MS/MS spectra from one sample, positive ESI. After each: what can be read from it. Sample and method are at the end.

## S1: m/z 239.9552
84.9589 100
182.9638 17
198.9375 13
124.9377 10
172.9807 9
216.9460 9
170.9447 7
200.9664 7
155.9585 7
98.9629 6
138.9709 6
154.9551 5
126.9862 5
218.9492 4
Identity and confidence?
Reads as inorganic or metal-containing ion. Observed at 0.7 min.

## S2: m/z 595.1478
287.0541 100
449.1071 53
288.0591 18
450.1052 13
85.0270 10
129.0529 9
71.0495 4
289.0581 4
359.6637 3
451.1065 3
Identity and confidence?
Ion C30H27O13+, likely [M+H]+ of C30H26O13; structure open. Observed at 5.3 min.
Structure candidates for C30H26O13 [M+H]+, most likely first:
Tiliroside, O=C(C=Cc1ccc(O)cc1)OCC1OC(Oc2c(-c3ccc(O)cc3)oc3cc(O)cc(O)c3c2=O)C(O)C(O)C1O: 0.10
buddlenoid A, O=C(C=Cc1ccc(O)cc1)OCC1OC(Oc2cc(O)c3c(=O)c(O)c(-c4ccc(O)cc4)oc3c2)C(O)C(O)C1O: 0.05
O=C(C=Cc1ccc(O)cc1)OCC1OC(Oc2cc3c(O)cc(=O)cc-3oc2-c2ccc(O)c(O)c2)C(O)C(O)C1O: 0.04
7-O-(4-Hydroxycinnamoyl) astragalin, O=C(C=Cc1ccc(O)cc1)Oc1cc(O)c2c(=O)c(OC3OC(CO)C(O)C(O)C3O)c(-c3ccc(O)cc3)oc2c1: 0.03
other: 0.78
Assigned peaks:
71.0495 C4H7O+
85.0270 C4H5O2+
129.0529 C6H9O3+
287.0541 C15H11O6+
449.1071 C21H21O11+

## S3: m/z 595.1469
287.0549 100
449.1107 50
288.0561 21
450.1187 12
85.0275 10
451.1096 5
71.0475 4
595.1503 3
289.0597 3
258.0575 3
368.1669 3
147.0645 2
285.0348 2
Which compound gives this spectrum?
Ion C30H27O13+, likely [M+H]+ of C30H26O13; structure open. Class: Flavonoids. Observed at 5.3 min.
Structure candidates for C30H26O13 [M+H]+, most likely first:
Tiliroside, O=C(C=Cc1ccc(O)cc1)OCC1OC(Oc2c(-c3ccc(O)cc3)oc3cc(O)cc(O)c3c2=O)C(O)C(O)C1O: 0.10
buddlenoid A, O=C(C=Cc1ccc(O)cc1)OCC1OC(Oc2cc(O)c3c(=O)c(O)c(-c4ccc(O)cc4)oc3c2)C(O)C(O)C1O: 0.05
O=C(C=Cc1ccc(O)cc1)OCC1OC(Oc2cc3c(O)cc(=O)cc-3oc2-c2ccc(O)c(O)c2)C(O)C(O)C1O: 0.04
7-O-(4-Hydroxycinnamoyl) astragalin, O=C(C=Cc1ccc(O)cc1)Oc1cc(O)c2c(=O)c(OC3OC(CO)C(O)C(O)C3O)c(-c3ccc(O)cc3)oc2c1: 0.03
other: 0.78
Assigned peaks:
71.0475 C4H7O+
85.0275 C4H5O2+
287.0549 C15H11O6+
449.1107 C21H21O11+
595.1503 precursor

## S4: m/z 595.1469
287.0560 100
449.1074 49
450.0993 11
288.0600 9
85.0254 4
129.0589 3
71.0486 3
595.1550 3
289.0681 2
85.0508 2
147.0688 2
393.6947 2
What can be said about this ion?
Ion C30H27O13+, likely [M+H]+ of C30H26O13; structure open. Observed at 5.3 min.
Structure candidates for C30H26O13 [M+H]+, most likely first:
Tiliroside, O=C(C=Cc1ccc(O)cc1)OCC1OC(Oc2c(-c3ccc(O)cc3)oc3cc(O)cc(O)c3c2=O)C(O)C(O)C1O: 0.10
buddlenoid A, O=C(C=Cc1ccc(O)cc1)OCC1OC(Oc2cc(O)c3c(=O)c(O)c(-c4ccc(O)cc4)oc3c2)C(O)C(O)C1O: 0.05
O=C(C=Cc1ccc(O)cc1)OCC1OC(Oc2cc3c(O)cc(=O)cc-3oc2-c2ccc(O)c(O)c2)C(O)C(O)C1O: 0.04
7-O-(4-Hydroxycinnamoyl) astragalin, O=C(C=Cc1ccc(O)cc1)Oc1cc(O)c2c(=O)c(OC3OC(CO)C(O)C(O)C3O)c(-c3ccc(O)cc3)oc2c1: 0.03
other: 0.78
Assigned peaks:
287.0560 C15H11O6+
449.1074 C21H21O11+

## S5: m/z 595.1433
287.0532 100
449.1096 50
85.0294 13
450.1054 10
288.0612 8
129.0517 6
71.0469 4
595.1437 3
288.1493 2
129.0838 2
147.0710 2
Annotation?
Ion C30H27O13+, likely [M+H]+ of C30H26O13; structure open. Observed at 5.4 min.
Structure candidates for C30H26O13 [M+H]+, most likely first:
Tiliroside, O=C(C=Cc1ccc(O)cc1)OCC1OC(Oc2c(-c3ccc(O)cc3)oc3cc(O)cc(O)c3c2=O)C(O)C(O)C1O: 0.10
buddlenoid A, O=C(C=Cc1ccc(O)cc1)OCC1OC(Oc2cc(O)c3c(=O)c(O)c(-c4ccc(O)cc4)oc3c2)C(O)C(O)C1O: 0.05
O=C(C=Cc1ccc(O)cc1)OCC1OC(Oc2cc3c(O)cc(=O)cc-3oc2-c2ccc(O)c(O)c2)C(O)C(O)C1O: 0.04
7-O-(4-Hydroxycinnamoyl) astragalin, O=C(C=Cc1ccc(O)cc1)Oc1cc(O)c2c(=O)c(OC3OC(CO)C(O)C(O)C3O)c(-c3ccc(O)cc3)oc2c1: 0.03
other: 0.78
Assigned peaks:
85.0294 C4H5O2+
287.0532 C15H11O6+
449.1096 C21H21O11+
595.1437 precursor

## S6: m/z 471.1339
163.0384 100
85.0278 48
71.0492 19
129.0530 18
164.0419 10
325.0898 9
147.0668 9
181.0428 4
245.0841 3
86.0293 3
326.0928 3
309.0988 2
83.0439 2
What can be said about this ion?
Reads as metal adduct ion. Observed at 5.7 min.

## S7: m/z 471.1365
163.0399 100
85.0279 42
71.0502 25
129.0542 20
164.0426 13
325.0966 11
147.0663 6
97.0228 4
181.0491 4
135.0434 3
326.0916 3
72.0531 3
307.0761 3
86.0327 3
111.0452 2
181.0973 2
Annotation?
Reads as metal adduct ion. Observed at 5.8 min.

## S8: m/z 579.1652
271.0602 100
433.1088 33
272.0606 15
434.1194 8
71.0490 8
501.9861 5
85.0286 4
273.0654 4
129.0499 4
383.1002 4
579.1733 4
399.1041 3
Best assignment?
Tentatively Isorhoifolin, CC1OC(OCC2OC(Oc3cc(O)c4c(=O)cc(-c5ccc(O)cc5)oc4c3)C(O)C(O)C2O)C(O)C(O)C1O or a related isomer (C27H30O14, [M+H]+). Observed at 6.2 min.
Structure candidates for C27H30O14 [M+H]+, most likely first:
Isorhoifolin, CC1OC(OCC2OC(Oc3cc(O)c4c(=O)cc(-c5ccc(O)cc5)oc4c3)C(O)C(O)C2O)C(O)C(O)C1O: 0.68
other: 0.32
Assigned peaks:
71.0490 C4H7O+
85.0286 C4H5O2+
271.0602 C15H11O5+
383.1002 C17H19O10+
433.1088 C21H21O10+
579.1733 precursor

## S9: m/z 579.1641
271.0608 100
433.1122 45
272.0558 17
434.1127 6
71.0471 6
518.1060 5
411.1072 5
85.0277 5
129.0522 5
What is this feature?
Tentatively Isorhoifolin, CC1OC(OCC2OC(Oc3cc(O)c4c(=O)cc(-c5ccc(O)cc5)oc4c3)C(O)C(O)C2O)C(O)C(O)C1O or a related isomer (C27H30O14, [M+H]+). Observed at 6.3 min.
Structure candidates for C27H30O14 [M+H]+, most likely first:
Isorhoifolin, CC1OC(OCC2OC(Oc3cc(O)c4c(=O)cc(-c5ccc(O)cc5)oc4c3)C(O)C(O)C2O)C(O)C(O)C1O: 0.66
other: 0.34
Assigned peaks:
85.0277 C4H5O2+
271.0608 C15H11O5+
411.1072 C22H19O8+
433.1122 C21H21O10+

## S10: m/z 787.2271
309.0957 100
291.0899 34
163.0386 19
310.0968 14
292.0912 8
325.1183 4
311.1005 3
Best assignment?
Ion formula probably C34H43O21+. Another ion of the same compound would help confirm this. Observed at 7.8 min.
Assigned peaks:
163.0386 C9H7O3+
291.0899 C8H19O11+
309.0957 C15H17O7+

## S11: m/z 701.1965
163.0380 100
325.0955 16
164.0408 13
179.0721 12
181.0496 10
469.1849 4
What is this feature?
Ion formula probably C30H37O19+. Observed at 8.2 min.
Assigned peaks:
163.0380 C9H7O3+
179.0721 C10H11O3+
181.0496 C9H9O4+

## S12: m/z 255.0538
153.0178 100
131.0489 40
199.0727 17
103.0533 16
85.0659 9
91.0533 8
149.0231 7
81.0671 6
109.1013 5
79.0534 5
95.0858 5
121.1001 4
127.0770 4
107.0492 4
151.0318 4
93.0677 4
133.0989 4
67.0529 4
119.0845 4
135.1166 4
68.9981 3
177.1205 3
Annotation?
Probably not a sample metabolite as such: calcium adduct ion, CaC10H15O5+. Observed at 12.1 min.

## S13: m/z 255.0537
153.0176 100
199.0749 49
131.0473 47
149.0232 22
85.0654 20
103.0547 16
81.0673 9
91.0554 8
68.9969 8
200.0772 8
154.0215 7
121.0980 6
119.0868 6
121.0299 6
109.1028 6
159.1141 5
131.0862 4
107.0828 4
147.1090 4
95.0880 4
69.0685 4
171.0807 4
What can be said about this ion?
Probably not a sample metabolite as such: calcium adduct ion, CaC10H15O5+. Observed at 12.1 min.

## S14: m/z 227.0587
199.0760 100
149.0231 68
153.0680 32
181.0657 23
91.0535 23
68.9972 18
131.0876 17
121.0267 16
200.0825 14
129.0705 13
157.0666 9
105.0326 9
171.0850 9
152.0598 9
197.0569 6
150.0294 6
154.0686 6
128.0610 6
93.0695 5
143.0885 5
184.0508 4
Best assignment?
Probably not a sample metabolite as such: calcium adduct ion, CaC9H15O4+. Observed at 12.1 min.

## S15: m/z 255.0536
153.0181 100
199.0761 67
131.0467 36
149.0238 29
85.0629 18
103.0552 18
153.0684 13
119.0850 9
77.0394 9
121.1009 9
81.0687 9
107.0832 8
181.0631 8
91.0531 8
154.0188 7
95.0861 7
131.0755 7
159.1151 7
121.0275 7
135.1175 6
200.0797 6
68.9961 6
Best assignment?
Probably not a sample metabolite as such: calcium adduct ion, CaC10H15O5+. Observed at 12.1 min.

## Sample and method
Organism or sample type: Eremophila flaccida
MS platform: micrOTOF-Q II
Sample metadata: material: leaf extract; phylogenetic clade: h11; setting: eremean
Study: Plant tribe Myoporeae: 291 species and subspecies
Keywords: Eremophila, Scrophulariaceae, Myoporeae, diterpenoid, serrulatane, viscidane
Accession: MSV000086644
